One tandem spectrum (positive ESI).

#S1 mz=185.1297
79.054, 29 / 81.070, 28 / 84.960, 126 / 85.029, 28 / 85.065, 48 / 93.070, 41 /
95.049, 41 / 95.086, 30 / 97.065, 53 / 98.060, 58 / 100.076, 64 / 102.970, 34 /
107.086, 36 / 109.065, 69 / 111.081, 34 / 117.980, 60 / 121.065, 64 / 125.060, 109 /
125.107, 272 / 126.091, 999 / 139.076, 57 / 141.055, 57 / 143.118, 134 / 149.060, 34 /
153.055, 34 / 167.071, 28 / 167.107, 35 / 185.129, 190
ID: Tentative composition C9H17N2O2+. This scan alone may not settle the call. It comes off at 0.6 min.
Ranked candidates for C9H16N2O2 [M+H]+: N-[3-(2-oxopyrrolidin-1-yl)propyl]acetamide, CC(=O)NCCCN1CCCC1=O: 14% | other: 86%
Peaks: 185.129 = C9H17N2O2+ precursor | 143.118 = C7H15N2O+ (C2H2O lost) | 139.076 = C8H11O2+ (CH6N2 lost) | 126.091 = C7H12NO+ (C2H5NO lost) | 125.060 = C7H9O2+ (C2H8N2 lost) | 121.065 = C8H9O+ (CH8N2O lost) | 109.065 = C7H9O+ (C2H8N2O lost) | 100.076 = C5H10NO+ (C4H7NO lost) | 98.060 = C5H8NO+ (C4H9NO lost) | 97.065 = C6H9O+ (C3H8N2O lost) | 95.049 = C6H7O+ (C3H10N2O lost) | 93.070 = C7H9+ (C2H8N2O2 lost) | 85.065 = C5H9O+

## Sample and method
Sample origin: Homo sapiens
Acquired on: Q Exactive
Clinical group: healthy
Method: C18 positive ESI, Q Exactive
Extract: ethanol-water (9:1)
Material: oral cavity
Dataset: Amerindians UrbanizationGradient
